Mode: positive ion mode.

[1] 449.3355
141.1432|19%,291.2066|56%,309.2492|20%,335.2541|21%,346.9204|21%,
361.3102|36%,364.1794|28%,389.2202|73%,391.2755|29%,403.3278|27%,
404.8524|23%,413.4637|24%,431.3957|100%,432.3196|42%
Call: Best ion formula, uncertain: C26H45N2O4+. A better scan would help confirm this. Observed at 5209 s.

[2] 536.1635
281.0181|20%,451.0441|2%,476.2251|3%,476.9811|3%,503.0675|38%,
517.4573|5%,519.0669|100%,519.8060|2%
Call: Reads as siloxane background ion. A better scan would help confirm this. Estimated probability 0.93. Observed at 5214 s.

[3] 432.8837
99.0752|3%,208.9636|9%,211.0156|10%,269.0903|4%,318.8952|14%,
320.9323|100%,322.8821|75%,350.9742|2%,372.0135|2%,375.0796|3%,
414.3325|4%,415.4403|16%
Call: Reads as inorganic or metal-containing ion. A better scan would help confirm this. Estimated probability 0.78. Observed at 5223 s.

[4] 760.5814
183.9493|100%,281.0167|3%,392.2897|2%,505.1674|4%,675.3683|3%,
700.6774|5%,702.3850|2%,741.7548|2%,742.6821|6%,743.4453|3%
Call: Ion formula C42H83NO8P+; adduct and structure open. A better scan would help confirm this. Much of the strong signal is not assigned to this ion. Observed at 5228 s.

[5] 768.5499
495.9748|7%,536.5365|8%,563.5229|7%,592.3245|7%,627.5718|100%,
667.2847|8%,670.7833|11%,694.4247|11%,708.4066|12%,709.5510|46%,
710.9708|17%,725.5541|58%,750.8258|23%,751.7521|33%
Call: Likely the lipid PA 40:5 (C43H75O8P, [M+NH4]+). Observed at 5233 s.

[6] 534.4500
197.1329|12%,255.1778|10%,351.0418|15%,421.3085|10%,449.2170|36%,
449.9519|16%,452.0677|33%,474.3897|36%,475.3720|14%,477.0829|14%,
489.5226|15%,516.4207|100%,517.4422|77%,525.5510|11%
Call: Best ion formula, uncertain: C33H60NO4+. Observed at 5236 s.

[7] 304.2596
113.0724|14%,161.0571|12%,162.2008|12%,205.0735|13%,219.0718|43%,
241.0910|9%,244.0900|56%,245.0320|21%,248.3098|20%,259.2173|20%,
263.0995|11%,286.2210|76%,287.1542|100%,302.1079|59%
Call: Ion formula C18H35NNaO+; adduct and structure open. Another ion of the same compound would help confirm this. Observed at 5239 s.

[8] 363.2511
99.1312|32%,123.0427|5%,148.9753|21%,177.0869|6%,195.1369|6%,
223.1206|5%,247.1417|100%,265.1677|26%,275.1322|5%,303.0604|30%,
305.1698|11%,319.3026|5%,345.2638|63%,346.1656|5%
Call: Best ion formula, uncertain: C22H35O4+. A better scan would help confirm this. Much of the strong signal is not assigned to this ion. Observed at 5242 s.

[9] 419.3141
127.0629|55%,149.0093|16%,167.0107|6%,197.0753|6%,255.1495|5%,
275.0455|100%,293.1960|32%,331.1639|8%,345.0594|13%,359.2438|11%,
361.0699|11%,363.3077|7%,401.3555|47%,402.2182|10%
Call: Best ion formula, uncertain: C26H43O4+. A better scan would help confirm this. Much of the strong signal is not assigned to this ion. Observed at 5248 s.

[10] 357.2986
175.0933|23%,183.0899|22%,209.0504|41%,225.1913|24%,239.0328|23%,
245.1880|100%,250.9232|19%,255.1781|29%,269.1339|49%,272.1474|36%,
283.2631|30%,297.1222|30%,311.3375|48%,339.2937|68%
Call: Best ion formula, uncertain: C21H41O4+. Observed at 5249 s.

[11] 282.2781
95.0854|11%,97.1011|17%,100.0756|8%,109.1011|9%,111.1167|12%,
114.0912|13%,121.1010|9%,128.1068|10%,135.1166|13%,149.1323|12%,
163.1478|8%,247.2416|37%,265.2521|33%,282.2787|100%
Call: A weak lead: FA 18:1 amide, C18H35NO, [M+H]+. Estimated probability 0.53. Observed at 5251 s.
Peak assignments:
- 282.2787 precursor
- 265.2521 C18H33O+ (loss of NH3)
- 247.2416 C18H31+ (loss of H2O + NH3)
- 149.1323 C11H17+ (loss of C7H19NO)
- 135.1166 C10H15+ (loss of C8H21NO)
- 128.1068 C7H14NO+ (loss of C11H22)
- 121.1010 C9H13+ (loss of C9H23NO)
- 114.0912 C6H12NO+ (loss of C12H24)
- 111.1167 C8H15+ (loss of C10H21NO)
- 109.1011 C8H13+ (loss of C10H23NO)
- 100.0756 C5H10NO+ (loss of C13H26)
- 97.1011 C7H13+ (loss of C11H23NO)
- 95.0854 C7H11+ (loss of C11H25NO)

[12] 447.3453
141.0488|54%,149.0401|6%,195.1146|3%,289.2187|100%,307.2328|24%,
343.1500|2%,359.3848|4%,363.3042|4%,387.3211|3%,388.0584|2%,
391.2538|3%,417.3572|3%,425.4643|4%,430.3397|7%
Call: Best ion formula, uncertain: C28H47O4+. Observed at 5253 s.

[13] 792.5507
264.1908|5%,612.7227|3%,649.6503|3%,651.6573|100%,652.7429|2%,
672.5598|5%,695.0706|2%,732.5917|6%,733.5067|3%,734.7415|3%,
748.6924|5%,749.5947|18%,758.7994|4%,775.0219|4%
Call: Best ion formula, uncertain: C45H79NO8P+. Much of the strong signal is not assigned to this ion. Observed at 5256 s.

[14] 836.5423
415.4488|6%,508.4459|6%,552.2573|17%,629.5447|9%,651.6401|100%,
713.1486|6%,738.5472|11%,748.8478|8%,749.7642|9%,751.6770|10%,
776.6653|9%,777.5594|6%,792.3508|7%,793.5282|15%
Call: Best ion formula, uncertain: C46H79NO10P+. A better scan would help confirm this. Observed at 5257 s.

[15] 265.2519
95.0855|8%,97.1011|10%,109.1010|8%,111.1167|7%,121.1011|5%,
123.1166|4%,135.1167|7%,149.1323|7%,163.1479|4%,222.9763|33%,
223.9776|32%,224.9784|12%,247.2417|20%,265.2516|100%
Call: Ion formula C18H33O+; adduct and structure open. Estimated probability 1.00. Observed at 5258 s.
Peak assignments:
- 265.2516 precursor
- 247.2417 C18H31+ (loss of H2O)
- 163.1479 C12H19+ (loss of C6H14O)
- 149.1323 C11H17+ (loss of C7H16O)
- 135.1167 C10H15+ (loss of C8H18O)
- 123.1166 C9H15+ (loss of C9H18O)
- 121.1011 C9H13+ (loss of C9H20O)
- 111.1167 C8H15+ (loss of C10H18O)
- 109.1010 C8H13+ (loss of C10H20O)
- 97.1011 C7H13+ (loss of C11H20O)
- 95.0855 C7H11+ (loss of C11H22O)

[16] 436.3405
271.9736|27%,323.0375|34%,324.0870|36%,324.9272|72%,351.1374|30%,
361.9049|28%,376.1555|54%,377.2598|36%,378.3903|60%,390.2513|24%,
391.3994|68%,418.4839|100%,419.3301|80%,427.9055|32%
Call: Best ion formula, uncertain: C26H46NO4+. Much of the strong signal is not assigned to this ion. Observed at 5262 s.

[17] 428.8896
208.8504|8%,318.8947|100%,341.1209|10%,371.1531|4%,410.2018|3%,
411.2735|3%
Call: Ion formula C9H16Cl6O4P+; adduct and structure open. A better scan would help confirm this. Much of the strong signal is not assigned to this ion. Observed at 5264 s.

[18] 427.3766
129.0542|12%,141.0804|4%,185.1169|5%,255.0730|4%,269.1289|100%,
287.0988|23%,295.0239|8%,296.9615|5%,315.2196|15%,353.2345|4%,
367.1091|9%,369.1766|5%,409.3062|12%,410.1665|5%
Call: Best ion formula, uncertain: C26H51O4+. Much of the strong signal is not assigned to this ion. Observed at 5266 s.

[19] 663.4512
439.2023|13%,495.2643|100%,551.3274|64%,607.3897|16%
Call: Likely Tris(2,4-di-tert-butylphenyl)phosphate, CC(C)(C)c1ccc(OP(=O)(Oc2ccc(C(C)(C)C)cc2C(C)(C)C)Oc2ccc(C(C)(C)C)cc2C(C)(C)C)c(C(C)(C)C)c1 (C42H63O4P, [M+H]+). Estimated probability 0.80. Observed at 5270 s.
Peak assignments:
- 607.3897 C38H56O4P+ (loss of C4H8)
- 551.3274 C34H48O4P+ (loss of C8H16)
- 495.2643 C30H40O4P+ (loss of C12H24)
- 439.2023 C26H32O4P+
Chance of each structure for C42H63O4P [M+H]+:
- Tris(2,4-di-tert-butylphenyl)phosphate, CC(C)(C)c1ccc(OP(=O)(Oc2ccc(C(C)(C)C)cc2C(C)(C)C)Oc2ccc(C(C)(C)C)cc2C(C)(C)C)c(C(C)(C)C)c1 0.80
- tris(3,5-ditert-butylphenyl) phosphate, CC(C)(C)c1cc(OP(=O)(Oc2cc(C(C)(C)C)cc(C(C)(C)C)c2)Oc2cc(C(C)(C)C)cc(C(C)(C)C)c2)cc(C(C)(C)C)c1 0.04
- other 0.16

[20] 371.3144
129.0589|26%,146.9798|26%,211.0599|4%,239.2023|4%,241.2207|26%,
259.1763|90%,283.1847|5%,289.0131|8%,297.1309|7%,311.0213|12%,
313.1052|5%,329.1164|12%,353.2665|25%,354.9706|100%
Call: Ion formula C22H43O4+; adduct and structure open. A better scan would help confirm this. Much of the strong signal is not assigned to this ion. Observed at 5272 s.

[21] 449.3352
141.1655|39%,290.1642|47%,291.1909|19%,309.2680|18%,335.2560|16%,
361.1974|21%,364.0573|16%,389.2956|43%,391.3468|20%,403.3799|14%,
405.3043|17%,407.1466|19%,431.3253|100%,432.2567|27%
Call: Best ion formula, uncertain: C26H45N2O4+. Observed at 5275 s.

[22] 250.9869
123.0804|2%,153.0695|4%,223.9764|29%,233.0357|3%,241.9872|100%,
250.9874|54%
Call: Reads as inorganic or metal-containing ion. Estimated probability 0.80. Observed at 5279 s.

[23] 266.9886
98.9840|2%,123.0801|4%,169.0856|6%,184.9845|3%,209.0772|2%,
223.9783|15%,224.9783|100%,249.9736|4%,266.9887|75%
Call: Reads as inorganic or metal-containing ion. Estimated probability 0.80. Observed at 5281 s.

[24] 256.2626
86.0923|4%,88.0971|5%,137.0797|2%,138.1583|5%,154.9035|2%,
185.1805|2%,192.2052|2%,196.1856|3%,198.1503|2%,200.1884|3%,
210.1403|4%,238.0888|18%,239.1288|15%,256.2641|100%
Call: Best ion formula, uncertain: C16H34NO+. Observed at 5285 s.

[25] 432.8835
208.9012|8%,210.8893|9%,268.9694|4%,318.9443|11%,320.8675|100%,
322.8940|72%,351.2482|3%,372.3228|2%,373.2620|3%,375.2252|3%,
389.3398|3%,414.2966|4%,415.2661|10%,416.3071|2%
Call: Reads as inorganic or metal-containing ion. A better scan would help confirm this. Estimated probability 0.78. Observed at 5291 s.

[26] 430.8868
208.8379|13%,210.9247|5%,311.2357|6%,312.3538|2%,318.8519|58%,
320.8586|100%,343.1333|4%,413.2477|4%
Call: Reads as inorganic or metal-containing ion. A better scan would help confirm this. Estimated probability 0.78. Observed at 5296 s.

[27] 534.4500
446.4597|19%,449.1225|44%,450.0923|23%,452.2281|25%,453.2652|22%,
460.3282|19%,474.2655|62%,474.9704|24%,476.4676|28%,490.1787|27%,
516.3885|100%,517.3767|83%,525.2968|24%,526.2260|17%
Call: Best ion formula, uncertain: C33H60NO4+. A better scan would help confirm this. Much of the strong signal is not assigned to this ion. Observed at 5303 s.

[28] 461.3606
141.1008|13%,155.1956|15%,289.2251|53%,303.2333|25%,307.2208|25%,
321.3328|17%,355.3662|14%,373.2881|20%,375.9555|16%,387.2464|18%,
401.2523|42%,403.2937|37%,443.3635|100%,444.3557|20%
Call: Best ion formula, uncertain: C29H49O4+. A better scan would help confirm this. Observed at 5304 s.

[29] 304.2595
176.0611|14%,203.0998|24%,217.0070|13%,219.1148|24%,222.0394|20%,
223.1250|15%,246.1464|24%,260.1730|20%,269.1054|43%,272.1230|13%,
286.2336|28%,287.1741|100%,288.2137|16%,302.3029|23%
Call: Ion formula C18H35NNaO+; adduct and structure open. Another ion of the same compound would help confirm this. Observed at 5306 s.

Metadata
Source: Mus musculus
MS platform: LTQ Orbitrap Velos
Preparation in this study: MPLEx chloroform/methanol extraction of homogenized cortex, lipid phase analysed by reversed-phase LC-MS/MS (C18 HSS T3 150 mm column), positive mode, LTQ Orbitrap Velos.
Sample metadata: strain: C57BL/6J; extract: MPLEx chloroform/methanol, lipid phase; method: LC-MS/MS lipidomics, positive mode, C18 150 mm; treatment: mock (PBS); material: brain cortex; time: 4 days
Data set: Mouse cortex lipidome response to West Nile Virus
